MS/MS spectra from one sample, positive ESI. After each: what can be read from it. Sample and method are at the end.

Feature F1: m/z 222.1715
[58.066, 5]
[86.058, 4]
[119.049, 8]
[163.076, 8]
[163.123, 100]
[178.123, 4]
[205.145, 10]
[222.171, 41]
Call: C11H20N5+; most likely C11H19N5 as [M+H]+. No structure assigned. RT = 128 s.
Fragment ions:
- m/z 58.066 C3H8N+
- m/z 163.123 C10H15N2+ (loss of CH5N3)
- m/z 205.145 C11H17N4+ (loss of NH3)
- m/z 222.171 C11H20N5+ (precursor)

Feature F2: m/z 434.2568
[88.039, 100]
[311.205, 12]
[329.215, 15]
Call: Formula candidates: C21H40NO6S+ (score 0.57, explains 83%). The first would be C21H39NO6S as [M+H]+. Under C21H40NO6S+: assigned ions: 329.215 C18H33O3S+, 311.205 C18H31O2S+, 88.039 C3H6NO2+. RT = 155 s

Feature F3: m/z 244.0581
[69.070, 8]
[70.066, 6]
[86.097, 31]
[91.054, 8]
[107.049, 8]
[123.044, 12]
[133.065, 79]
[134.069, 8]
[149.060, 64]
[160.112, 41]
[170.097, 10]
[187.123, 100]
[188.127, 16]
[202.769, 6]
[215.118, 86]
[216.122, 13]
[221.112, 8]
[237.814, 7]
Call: Best ion formula, uncertain: C11H11NNaO4+. This ion alone may not settle the call. Much of the strong signal is not assigned to this ion. RT = 167 s

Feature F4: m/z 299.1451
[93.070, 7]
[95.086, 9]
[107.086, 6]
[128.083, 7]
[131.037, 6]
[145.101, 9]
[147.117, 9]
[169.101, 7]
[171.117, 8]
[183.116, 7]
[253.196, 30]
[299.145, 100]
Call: Fragments with one fitting formula: 171.117 C13H15+, 169.101 C13H13+, 147.117 C11H15+, 145.101 C11H13+, 107.086 C8H11+, 95.086 C7H11+, 93.070 C7H9+. RT = 178 s

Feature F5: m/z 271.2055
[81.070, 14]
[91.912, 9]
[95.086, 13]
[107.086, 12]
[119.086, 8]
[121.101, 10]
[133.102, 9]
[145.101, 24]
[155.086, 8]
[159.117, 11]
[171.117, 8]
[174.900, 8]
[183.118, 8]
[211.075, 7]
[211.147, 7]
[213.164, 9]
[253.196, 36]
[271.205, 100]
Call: Tentatively androstanedione, CC12CCC3C(CCC4CC(=O)CCC43C)C1CCC2=O (C19H28O2, [M+H-H2O]+). Likely class: Steroids and steroid derivatives. RT = 180 s.
Possible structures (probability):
- androstanedione, CC12CCC3C(CCC4CC(=O)CCC43C)C1CCC2=O as [M+H-H2O]+ 60%
- CC1=CC2=CCC3C(CCC4(C)C(=O)CCC34)C2CC1 as [M+H]+ 8%
- CC12CCCC=C1CCC1C2=CCC2(C)C(=O)CCC12 as [M+H]+ 4%
- something else 28%
Fragment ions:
- m/z 81.070 C6H9+
- m/z 95.086 C7H11+
- m/z 107.086 C8H11+
- m/z 119.086 C9H11+
- m/z 121.101 C9H13+
- m/z 133.102 C10H13+
- m/z 145.101 C11H13+
- m/z 155.086 C12H11+
- m/z 159.117 C12H15+
- m/z 171.117 C13H15+
- m/z 183.118 C14H15+ (loss of C5H12O)
- m/z 213.164 C16H21+ (loss of C3H6O)
- m/z 253.196 C19H25+ (loss of H2O)
- m/z 271.205 C19H27O+ (precursor)

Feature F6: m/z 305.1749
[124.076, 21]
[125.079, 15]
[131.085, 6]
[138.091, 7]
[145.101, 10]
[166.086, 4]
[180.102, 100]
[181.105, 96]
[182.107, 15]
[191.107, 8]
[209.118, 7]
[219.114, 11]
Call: Best ion formula, uncertain: C18H25O4+. This scan alone may not settle the call. Much of the strong signal is not assigned to this ion. RT = 191 s

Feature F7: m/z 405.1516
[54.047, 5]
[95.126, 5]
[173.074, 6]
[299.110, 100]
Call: Best ion formula, uncertain: C19H26NaO8+. RT = 195 s.
Fragment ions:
- m/z 299.110 C12H20NaO7+

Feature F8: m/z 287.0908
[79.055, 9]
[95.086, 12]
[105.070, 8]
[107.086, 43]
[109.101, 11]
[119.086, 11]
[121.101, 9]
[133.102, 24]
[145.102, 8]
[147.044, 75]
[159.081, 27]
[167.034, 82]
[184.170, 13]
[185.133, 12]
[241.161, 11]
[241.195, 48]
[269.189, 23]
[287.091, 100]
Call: [M+H]+ of C16H14O5; a weak lead is Sakuranetin, COc1cc(O)c2c(c1)OC(c1ccc(O)cc1)CC2=O or something close to it. RT = 202 s.
Possible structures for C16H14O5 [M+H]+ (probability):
- Helichrysetin, COc1cc(O)cc(O)c1C(=O)C=Cc1ccc(O)cc1 11%
- Sakuranetin, COc1cc(O)c2c(c1)OC(c1ccc(O)cc1)CC2=O 11%
- COc1cc(O)cc2c1C(=O)CC(c1ccc(O)cc1)O2 3%
- something else 75%
Fragment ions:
- m/z 79.055 C6H7+
- m/z 105.070 C8H9+
- m/z 107.086 C8H11+
- m/z 119.086 C9H11+
- m/z 147.044 C9H7O2+
- m/z 159.081 C11H11O+
- m/z 167.034 C8H7O4+
- m/z 287.091 C16H15O5+ (precursor)

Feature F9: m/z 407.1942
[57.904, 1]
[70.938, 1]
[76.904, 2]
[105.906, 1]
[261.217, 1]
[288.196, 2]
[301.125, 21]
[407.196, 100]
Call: Ion formula C22H28N2NaO4+; adduct and structure open. This ion alone may not settle the call. RT = 204 s

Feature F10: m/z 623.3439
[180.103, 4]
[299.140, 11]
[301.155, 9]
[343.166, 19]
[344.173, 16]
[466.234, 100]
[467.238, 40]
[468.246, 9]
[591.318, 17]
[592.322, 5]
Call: Best ion formula, uncertain: C34H47N4O7+. RT = 224 s.
Fragment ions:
- m/z 299.140 C17H19N2O3+
- m/z 301.155 C17H21N2O3+
- m/z 343.166 C19H23N2O4+
- m/z 344.173 C19H24N2O4+•
- m/z 466.234 C26H32N3O5+
- m/z 591.318 C33H43N4O6+ (loss of CH4O)

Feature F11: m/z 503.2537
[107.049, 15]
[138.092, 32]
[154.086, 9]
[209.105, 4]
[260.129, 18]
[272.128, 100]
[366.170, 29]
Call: Best ion formula, uncertain: C30H35N2O5+. RT = 224 s.
Fragment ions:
- m/z 107.049 C7H7O+
- m/z 138.092 C8H12NO+
- m/z 154.086 C8H12NO2+
- m/z 260.129 C15H18NO3+
- m/z 272.128 C16H18NO3+
- m/z 366.170 C22H24NO4+

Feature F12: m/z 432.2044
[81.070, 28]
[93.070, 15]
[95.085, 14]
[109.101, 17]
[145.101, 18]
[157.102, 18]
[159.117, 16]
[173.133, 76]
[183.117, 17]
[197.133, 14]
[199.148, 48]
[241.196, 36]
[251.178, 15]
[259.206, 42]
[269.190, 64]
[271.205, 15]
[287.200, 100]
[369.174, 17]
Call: Formula candidates: C20H34NO7S+ (score 0.52, explains 93%). Under C20H34NO7S+: assigned ions: 369.174 C19H29O5S+, 287.200 C19H27O2+, 271.205 C19H27O+, 269.190 C19H25O+, 259.206 C18H27O+, 241.196 C18H25+, 199.148 C15H19+, 197.133 C15H17+, 183.117 C14H15+, 173.133 C13H17+, 159.117 C12H15+, 157.102 C12H13+, 145.101 C11H13+, 109.101 C8H13+, 95.085 C7H11+, 93.070 C7H9+, 81.070 C6H9+. RT = 234 s

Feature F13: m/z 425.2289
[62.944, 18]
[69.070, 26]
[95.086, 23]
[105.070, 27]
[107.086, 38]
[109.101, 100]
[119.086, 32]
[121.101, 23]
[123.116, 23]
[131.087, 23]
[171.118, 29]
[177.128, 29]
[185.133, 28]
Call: Fragments with one fitting formula: 121.101 C9H13+, 119.086 C9H11+, 109.101 C8H13+, 107.086 C8H11+, 105.070 C8H9+, 95.086 C7H11+, 69.070 C5H9+. RT = 249 s

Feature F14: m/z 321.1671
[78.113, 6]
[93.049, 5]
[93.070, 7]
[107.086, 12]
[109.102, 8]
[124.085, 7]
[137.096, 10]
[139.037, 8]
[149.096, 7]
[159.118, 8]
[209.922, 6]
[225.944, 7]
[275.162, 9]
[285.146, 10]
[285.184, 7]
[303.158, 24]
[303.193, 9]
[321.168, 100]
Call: Best ion formula, uncertain: C16H26NaO5+. RT = 250 s.
Fragment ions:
- m/z 93.070 C7H9+
- m/z 107.086 C8H11+
- m/z 109.102 C8H13+
- m/z 137.096 C9H13O+
- m/z 139.037 C5H8NaO3+
- m/z 149.096 C10H13O+
- m/z 159.118 C12H15+
- m/z 275.162 C15H24NaO3+ (loss of CH2O2)
- m/z 303.158 C16H24NaO4+ (loss of H2O)
- m/z 321.168 C16H26NaO5+ (precursor)

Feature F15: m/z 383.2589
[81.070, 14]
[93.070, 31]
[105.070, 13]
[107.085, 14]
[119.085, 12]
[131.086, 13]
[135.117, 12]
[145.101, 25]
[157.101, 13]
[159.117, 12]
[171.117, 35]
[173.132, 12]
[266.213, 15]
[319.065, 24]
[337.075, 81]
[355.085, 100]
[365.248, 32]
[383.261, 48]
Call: Best ion formula, uncertain: C25H35O3+. This ion alone may not settle the call. RT = 255 s.
Fragment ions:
- m/z 81.070 C6H9+
- m/z 93.070 C7H9+
- m/z 105.070 C8H9+
- m/z 107.085 C8H11+
- m/z 119.085 C9H11+
- m/z 131.086 C10H11+
- m/z 135.117 C10H15+
- m/z 145.101 C11H13+
- m/z 157.101 C12H13+
- m/z 159.117 C12H15+
- m/z 171.117 C13H15+
- m/z 173.132 C13H17+
- m/z 365.248 C25H33O2+ (loss of H2O)
- m/z 383.261 C25H35O3+ (precursor)

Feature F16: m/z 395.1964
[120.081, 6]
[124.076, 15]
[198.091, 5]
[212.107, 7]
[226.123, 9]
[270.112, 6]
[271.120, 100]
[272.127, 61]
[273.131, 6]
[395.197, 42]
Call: Best ion formula, uncertain: C23H27N2O4+. This scan alone may not settle the call. RT = 256 s.
Fragment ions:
- m/z 120.081 C8H10N+
- m/z 124.076 C7H10NO+
- m/z 198.091 C13H12NO+
- m/z 212.107 C14H14NO+
- m/z 226.123 C15H16NO+
- m/z 270.112 C16H16NO3+
- m/z 271.120 C16H17NO3+•
- m/z 272.127 C16H18NO3+
- m/z 395.197 C23H27N2O4+ (precursor)

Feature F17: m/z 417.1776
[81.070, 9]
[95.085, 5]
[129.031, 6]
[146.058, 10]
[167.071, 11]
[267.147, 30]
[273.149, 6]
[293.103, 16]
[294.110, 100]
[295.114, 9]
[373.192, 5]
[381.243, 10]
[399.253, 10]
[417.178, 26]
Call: Best ion formula, uncertain: C23H26N2NaO4+. This ion alone may not settle the call. RT = 257 s.
Fragment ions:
- m/z 81.070 C6H9+
- m/z 95.085 C7H11+
- m/z 129.031 C7H6NaO+
- m/z 146.058 C7H9NNaO+
- m/z 167.071 C9H11O3+
- m/z 267.147 C15H20N2NaO+
- m/z 273.149 C17H21O3+
- m/z 293.103 C16H16NNaO3+•
- m/z 294.110 C16H17NNaO3+
- m/z 417.178 C23H26N2NaO4+ (precursor)

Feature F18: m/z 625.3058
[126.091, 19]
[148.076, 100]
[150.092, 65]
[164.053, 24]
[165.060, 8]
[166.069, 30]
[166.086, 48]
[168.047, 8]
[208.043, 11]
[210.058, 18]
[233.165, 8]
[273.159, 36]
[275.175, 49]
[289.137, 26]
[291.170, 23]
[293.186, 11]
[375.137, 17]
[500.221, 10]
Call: C33H45N4O6S+; most likely C33H44N4O6S as [M+H]+. No structure assigned. RT = 276 s.
Fragment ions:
- m/z 126.091 C7H12NO+
- m/z 148.076 C9H10NO+
- m/z 150.092 C9H12NO+
- m/z 164.053 C9H10NS+
- m/z 166.069 C9H12NS+
- m/z 166.086 C9H12NO2+
- m/z 168.047 C8H10NOS+
- m/z 208.043 C10H10NO2S+
- m/z 210.058 C10H12NO2S+
- m/z 233.165 C14H21N2O+
- m/z 273.159 C16H21N2O2+
- m/z 275.175 C16H23N2O2+
- m/z 289.137 C16H21N2OS+
- m/z 291.170 C16H23N2O3+
- m/z 293.186 C16H25N2O3+
- m/z 375.137 C19H23N2O4S+
- m/z 500.221 C26H34N3O5S+

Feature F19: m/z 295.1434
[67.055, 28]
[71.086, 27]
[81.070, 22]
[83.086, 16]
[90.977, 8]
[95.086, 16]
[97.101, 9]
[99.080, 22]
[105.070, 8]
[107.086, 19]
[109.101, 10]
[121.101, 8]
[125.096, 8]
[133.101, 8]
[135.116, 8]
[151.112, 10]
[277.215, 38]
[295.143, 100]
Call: Best ion formula, uncertain: C18H19N2O2+. This scan alone may not settle the call. RT = 289 s.
Fragment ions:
- m/z 67.055 C5H7+
- m/z 71.086 C5H11+
- m/z 81.070 C6H9+
- m/z 83.086 C6H11+
- m/z 95.086 C7H11+
- m/z 97.101 C7H13+
- m/z 99.080 C6H11O+
- m/z 105.070 C8H9+
- m/z 107.086 C8H11+
- m/z 109.101 C8H13+
- m/z 121.101 C9H13+
- m/z 125.096 C8H13O+
- m/z 133.101 C10H13+
- m/z 135.116 C10H15+
- m/z 151.112 C10H15O+
- m/z 295.143 C18H19N2O2+ (precursor)

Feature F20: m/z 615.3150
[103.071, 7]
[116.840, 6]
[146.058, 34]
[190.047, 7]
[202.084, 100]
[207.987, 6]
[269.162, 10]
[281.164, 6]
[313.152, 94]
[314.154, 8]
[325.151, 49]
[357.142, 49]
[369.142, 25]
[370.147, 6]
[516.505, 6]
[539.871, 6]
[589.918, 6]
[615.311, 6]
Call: Likely Urobilinogen, CCC1=C(C)C(Cc2[nH]c(Cc3[nH]c(CC4NC(=O)C(C)=C4CC)c(C)c3CCC(=O)O)c(CCC(=O)O)c2C)NC1=O (C33H44N4O6, [M+Na]+). Likely class: Tetrapyrroles and derivatives. RT = 301 s.
Possible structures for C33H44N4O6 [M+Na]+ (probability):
- Urobilinogen, CCC1=C(C)C(Cc2[nH]c(Cc3[nH]c(CC4NC(=O)C(C)=C4CC)c(C)c3CCC(=O)O)c(CCC(=O)O)c2C)NC1=O 70%
- CCC1=C(C)C(Cc2[nH]c(Cc3[nH]c(CC4NC(=O)C(CC)=C4C)c(C)c3CCC(=O)O)c(CCC(=O)O)c2C)NC1=O 8%
- something else 22%
Fragment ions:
- m/z 146.058 C7H9NNaO+
- m/z 190.047 C8H9NNaO3+
- m/z 202.084 C10H13NNaO2+
- m/z 281.164 C16H22N2NaO+
- m/z 357.142 C17H22N2NaO5+
- m/z 369.142 C18H22N2NaO5+
- m/z 615.311 C33H44N4NaO6+ (precursor)

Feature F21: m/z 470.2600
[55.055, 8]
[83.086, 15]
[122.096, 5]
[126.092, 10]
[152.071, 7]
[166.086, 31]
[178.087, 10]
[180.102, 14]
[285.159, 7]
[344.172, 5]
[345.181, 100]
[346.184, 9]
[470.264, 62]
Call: Fragments with one fitting formula: 152.071 C8H10NO2+, 126.092 C7H12NO+, 122.096 C8H12N+, 83.086 C6H11+, 55.055 C4H7+. RT = 309 s

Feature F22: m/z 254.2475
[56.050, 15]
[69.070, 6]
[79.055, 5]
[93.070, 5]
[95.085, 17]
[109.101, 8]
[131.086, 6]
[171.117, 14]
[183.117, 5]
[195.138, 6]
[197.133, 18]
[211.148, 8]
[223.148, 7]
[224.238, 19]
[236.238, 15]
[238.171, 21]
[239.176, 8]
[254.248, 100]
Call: Ion formula C16H32NO+; adduct and structure open. RT = 315 s

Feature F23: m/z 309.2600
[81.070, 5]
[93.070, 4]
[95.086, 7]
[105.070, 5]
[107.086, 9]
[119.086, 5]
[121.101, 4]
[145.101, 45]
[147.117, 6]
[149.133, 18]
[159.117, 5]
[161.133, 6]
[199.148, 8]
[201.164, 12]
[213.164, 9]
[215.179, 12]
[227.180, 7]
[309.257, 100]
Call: Fragments with one fitting formula: 161.133 C12H17+, 159.117 C12H15+, 149.133 C11H17+, 121.101 C9H13+, 107.086 C8H11+, 105.070 C8H9+, 95.086 C7H11+, 93.070 C7H9+, 81.070 C6H9+. RT = 324 s

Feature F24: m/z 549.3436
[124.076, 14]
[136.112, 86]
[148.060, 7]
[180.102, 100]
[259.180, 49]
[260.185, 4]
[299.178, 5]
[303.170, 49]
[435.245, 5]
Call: Fragments with one fitting formula: 136.112 C9H14N+, 124.076 C7H10NO+. Formula candidates: C32H45N4O4+ (score 0.09, explains 80%). RT = 334 s

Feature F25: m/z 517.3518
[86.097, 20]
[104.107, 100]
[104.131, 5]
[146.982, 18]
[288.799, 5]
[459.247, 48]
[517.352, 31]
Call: Fragments with one fitting formula: 104.107 C5H14NO+, 86.097 C5H12N+. Often a marker: 104.107 (choline), 86.097 (leucine or isoleucine immonium); isomers are possible. RT = 373 s

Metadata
Source: Rattus norvegicus
MS platform: Q Exactive
Preparation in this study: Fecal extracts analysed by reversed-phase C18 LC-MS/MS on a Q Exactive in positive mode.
Sample: material: feces; setting: normal light-dark cycle; treatment: control diet
Title: ONR Primary - Rat - fecal
